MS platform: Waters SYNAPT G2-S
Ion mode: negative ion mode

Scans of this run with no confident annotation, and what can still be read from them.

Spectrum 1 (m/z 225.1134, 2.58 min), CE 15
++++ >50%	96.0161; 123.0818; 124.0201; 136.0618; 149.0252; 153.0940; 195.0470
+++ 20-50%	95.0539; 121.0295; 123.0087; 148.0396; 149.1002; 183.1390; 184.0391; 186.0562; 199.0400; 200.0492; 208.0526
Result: Best ion formula, uncertain: C12H17O4-. Some main peaks are unassigned, so the spectrum may be mixed.

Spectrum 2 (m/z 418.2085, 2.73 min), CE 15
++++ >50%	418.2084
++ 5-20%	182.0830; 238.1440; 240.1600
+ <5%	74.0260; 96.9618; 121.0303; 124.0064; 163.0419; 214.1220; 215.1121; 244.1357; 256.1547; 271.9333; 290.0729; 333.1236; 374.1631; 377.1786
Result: Mass differences fit C6H10O5 to 256.1547, C6H12O6 to 238.1440. Low-mass fragments fit 74.0260 C2H4NO2-. Commonly read as 74.0260 (glycinate), though other structures fit. No confident formula. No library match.

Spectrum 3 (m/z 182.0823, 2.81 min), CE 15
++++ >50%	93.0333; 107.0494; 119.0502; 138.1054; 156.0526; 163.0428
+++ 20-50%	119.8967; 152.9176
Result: Best ion formula, uncertain: C9H12NO3-. Some main peaks are unassigned, so the spectrum may be mixed.

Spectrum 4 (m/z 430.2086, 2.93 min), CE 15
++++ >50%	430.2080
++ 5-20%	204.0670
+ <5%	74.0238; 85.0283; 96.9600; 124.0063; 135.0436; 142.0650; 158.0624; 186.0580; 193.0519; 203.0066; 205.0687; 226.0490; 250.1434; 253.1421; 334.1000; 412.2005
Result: Mass differences fit H2O to 412.2005, C6H12O6 to 250.1434. Low-mass fragments fit 74.0238 C2H4NO2-. Commonly read as 74.0238 (glycinate), though other structures fit. No confident formula. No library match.

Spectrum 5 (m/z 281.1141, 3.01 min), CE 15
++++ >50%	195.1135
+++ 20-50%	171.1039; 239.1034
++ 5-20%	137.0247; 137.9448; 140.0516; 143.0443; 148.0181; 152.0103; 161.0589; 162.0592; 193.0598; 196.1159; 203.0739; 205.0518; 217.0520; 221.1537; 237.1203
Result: Mass differences fit C2H2O to 239.1034, C3H2O3 to 195.1135. Tentative formulas, best first: C13H17N2O5- (score 0.67, explains 53%). Top candidate: [M-H]- of C13H18N2O5. Assuming C13H17N2O5-: assigned ions: 239.1034 C11H15N2O4-, 217.0520 C12H9O4-, 205.0518 C11H9O4-, 195.1135 C10H15N2O2-, 171.1039 C9H15O3-, 140.0516 C10H6N-, 137.0247 C7H5O3-. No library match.

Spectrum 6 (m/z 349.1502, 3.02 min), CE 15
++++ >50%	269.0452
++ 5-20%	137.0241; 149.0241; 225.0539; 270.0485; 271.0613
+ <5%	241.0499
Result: Tentative formulas, best first: C16H21N4O5- (score 0.17, explains 66%). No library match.

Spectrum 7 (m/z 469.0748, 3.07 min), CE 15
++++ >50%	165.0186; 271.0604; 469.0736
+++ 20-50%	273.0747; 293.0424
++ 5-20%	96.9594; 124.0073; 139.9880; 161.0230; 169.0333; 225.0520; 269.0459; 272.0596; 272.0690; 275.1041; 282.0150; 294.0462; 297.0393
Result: Mass differences fit C6H8O6 to 293.0424. No confident formula. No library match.

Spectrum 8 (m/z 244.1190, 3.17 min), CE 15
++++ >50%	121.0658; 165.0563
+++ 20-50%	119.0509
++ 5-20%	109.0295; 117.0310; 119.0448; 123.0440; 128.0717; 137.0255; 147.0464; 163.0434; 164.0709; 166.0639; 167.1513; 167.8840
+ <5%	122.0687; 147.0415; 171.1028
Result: Tentative formulas, best first: C11H18NO5- (score 0.88, explains 66%). Top candidate: [M-H]- of C11H19NO5. Assuming C11H18NO5-: peaks explained: 171.1028 C9H15O3-, 165.0563 C9H9O3-, 164.0709 C9H10NO2-, 147.0464 C9H7O2-, 128.0717 C6H10NO2-, 123.0440 C7H7O2-, 121.0658 C8H9O-, 119.0509 C8H7O-, 109.0295 C6H5O2-. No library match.

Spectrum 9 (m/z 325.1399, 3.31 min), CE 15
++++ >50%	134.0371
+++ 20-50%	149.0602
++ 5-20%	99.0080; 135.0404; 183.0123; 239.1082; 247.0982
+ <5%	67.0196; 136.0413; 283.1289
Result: Tentative formulas, best first: C15H21N2O6- (score 0.43, explains 74%). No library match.

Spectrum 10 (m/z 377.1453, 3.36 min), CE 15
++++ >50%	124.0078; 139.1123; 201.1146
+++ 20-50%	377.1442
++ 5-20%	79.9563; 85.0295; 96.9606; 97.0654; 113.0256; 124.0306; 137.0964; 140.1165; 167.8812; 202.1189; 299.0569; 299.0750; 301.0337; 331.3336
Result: Mass differences fit C6H8O6 to 201.1146. Low-mass fragments fit 113.0256 C5H5O3-, 85.0295 C4H5O2-. No confident formula. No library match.

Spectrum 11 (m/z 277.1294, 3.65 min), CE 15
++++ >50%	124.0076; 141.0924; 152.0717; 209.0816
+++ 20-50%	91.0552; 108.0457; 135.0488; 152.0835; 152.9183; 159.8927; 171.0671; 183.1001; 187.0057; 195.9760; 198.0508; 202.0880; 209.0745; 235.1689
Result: Tentative formulas, best first: C13H17N4O3- (score 0.09, explains 54%). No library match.

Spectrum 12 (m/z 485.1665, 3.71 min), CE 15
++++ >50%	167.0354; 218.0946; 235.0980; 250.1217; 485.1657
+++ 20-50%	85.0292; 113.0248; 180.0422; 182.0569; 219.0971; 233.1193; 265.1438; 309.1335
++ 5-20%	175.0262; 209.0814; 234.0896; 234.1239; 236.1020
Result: Ion C22H29O12-, likely [M-H]- of C22H30O12; structure open.
Annotated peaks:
- 85.0292: C4H5O2-
- 113.0248: C5H5O3-
- 167.0354: C8H7O4-
- 175.0262: C6H7O6-
- 209.0814: C11H13O4-
- 233.1193: C14H17O3-
- 235.0980: C13H15O4-
- 265.1438: C15H21O4-
- 309.1335: C16H21O6-
- 485.1657: C22H29O12- (precursor)

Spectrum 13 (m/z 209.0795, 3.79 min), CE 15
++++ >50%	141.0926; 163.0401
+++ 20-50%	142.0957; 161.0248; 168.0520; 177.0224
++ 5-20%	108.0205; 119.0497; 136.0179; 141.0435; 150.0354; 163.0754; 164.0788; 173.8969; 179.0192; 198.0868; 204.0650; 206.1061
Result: Best ion formula, uncertain: C9H14NaO4-. Another ion of the same compound would help confirm this. Some main peaks are unassigned, so the spectrum may be mixed.

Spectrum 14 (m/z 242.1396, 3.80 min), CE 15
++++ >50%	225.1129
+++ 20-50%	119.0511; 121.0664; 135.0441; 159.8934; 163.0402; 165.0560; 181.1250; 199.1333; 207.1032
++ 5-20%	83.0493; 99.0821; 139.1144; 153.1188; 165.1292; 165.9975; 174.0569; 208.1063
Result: Best ion formula, uncertain: C12H20NO4-.
Annotated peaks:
- 83.0493: C5H7O-
- 99.0821: C6H11O-
- 119.0511: C8H7O-
- 121.0664: C8H9O-
- 139.1144: C9H15O-
- 165.0560: C9H9O3- loss of C3H11NO
- 165.1292: C11H17O- loss of CH3NO3
- 181.1250: C11H17O2- loss of CH3NO2
- 199.1333: C11H19O3- loss of HNCO
- 207.1032: C12H15O3- loss of H2O + NH3
- 225.1129: C12H17O4- loss of NH3

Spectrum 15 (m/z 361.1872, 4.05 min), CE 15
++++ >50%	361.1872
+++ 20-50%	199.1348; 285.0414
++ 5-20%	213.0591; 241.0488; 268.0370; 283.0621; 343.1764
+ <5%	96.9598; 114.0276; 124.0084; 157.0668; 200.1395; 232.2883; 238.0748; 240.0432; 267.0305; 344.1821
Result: Mass differences fit H2O to 343.1764, C6H10O5 to 199.1348. No confident formula. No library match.

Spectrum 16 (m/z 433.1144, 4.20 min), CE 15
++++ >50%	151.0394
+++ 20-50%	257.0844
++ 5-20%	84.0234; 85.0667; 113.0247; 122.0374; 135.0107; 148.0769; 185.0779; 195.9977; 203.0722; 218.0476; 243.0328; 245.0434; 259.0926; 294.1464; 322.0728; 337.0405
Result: Mass differences fit C6H8O6 to 257.0844. Low-mass fragments fit 113.0247 C5H5O3-. Tentative formulas, best first: C15H22N4O9P- (score 0.17, explains 96%). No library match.

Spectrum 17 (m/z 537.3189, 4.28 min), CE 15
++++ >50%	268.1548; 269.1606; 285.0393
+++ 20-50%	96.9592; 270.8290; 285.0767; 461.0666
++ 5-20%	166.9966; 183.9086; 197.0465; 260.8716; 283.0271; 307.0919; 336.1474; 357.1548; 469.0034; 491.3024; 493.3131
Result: Possibly a dimer of the ion at 268.1548. Tentative formulas, best first: C28H45N2O8- (score 0.08, explains 67%). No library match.

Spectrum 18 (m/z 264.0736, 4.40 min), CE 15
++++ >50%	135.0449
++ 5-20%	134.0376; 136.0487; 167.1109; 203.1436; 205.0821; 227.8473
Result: No confident formula. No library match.

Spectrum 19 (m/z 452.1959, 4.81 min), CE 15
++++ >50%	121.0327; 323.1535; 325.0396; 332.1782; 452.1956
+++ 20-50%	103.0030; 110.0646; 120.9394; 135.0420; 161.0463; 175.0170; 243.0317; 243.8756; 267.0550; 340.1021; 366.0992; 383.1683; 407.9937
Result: Mass differences fit C5H7NO3 to 323.1535. Low-mass fragments fit 103.0030 C3H3O4-. No confident formula. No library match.

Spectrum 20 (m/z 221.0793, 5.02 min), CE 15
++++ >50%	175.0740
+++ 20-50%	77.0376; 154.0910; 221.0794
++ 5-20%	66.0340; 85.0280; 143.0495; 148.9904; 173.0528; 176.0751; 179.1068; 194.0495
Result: Mass differences fit CH2O2 to 175.0740. Tentative formulas, best first: C7H13N2O6- (score 0.14, explains 29%). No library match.

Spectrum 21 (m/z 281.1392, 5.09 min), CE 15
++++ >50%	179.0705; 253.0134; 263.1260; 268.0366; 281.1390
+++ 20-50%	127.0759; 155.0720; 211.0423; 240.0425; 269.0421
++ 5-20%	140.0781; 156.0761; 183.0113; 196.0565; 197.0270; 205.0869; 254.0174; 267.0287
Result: Best ion formula, uncertain: C15H21O5-. Some main peaks are unassigned, so the spectrum may be mixed.

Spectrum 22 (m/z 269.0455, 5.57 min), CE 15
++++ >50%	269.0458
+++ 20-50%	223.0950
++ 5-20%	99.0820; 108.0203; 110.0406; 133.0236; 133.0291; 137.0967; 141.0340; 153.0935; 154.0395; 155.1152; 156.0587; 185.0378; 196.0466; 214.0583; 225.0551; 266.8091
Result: Best ion formula, uncertain: C15H9O5-.

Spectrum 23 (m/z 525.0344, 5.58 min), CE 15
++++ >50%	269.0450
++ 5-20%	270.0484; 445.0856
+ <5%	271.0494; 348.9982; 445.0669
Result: Best ion formula, uncertain: C21H17O14S-.
Ranked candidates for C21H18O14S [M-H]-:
- O=C(O)C1OC(Oc2cc(O)c3c(=O)cc(-c4ccc(OS(=O)(=O)O)cc4)oc3c2)C(O)C(O)C1O 0.14
- O=C(O)C1OC(Oc2cc(O)c3c(=O)c(-c4ccc(OS(=O)(=O)O)cc4)coc3c2)C(O)C(O)C1O 0.11
- O=C(O)C1OC(Oc2ccc(-c3coc4cc(OS(=O)(=O)O)cc(O)c4c3=O)cc2)C(O)C(O)C1O 0.05
- other 0.70

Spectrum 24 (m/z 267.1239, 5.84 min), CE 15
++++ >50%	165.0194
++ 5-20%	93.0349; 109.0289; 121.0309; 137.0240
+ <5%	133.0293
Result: Ion C14H19O5-, likely [M-H]- of C14H20O5; structure open.
Annotated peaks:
- 93.0349: C6H5O-
- 109.0289: C6H5O2-
- 121.0309: C7H5O2-
- 133.0293: C8H5O2-
- 137.0240: C7H5O3-
- 165.0194: C8H5O4-

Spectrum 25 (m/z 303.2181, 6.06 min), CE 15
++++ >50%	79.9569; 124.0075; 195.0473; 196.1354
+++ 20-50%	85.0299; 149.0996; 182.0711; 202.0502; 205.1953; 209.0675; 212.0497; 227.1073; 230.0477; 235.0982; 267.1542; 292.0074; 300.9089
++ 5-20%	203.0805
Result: Best ion formula, uncertain: C16H31O5-. Some main peaks are unassigned, so the spectrum may be mixed.
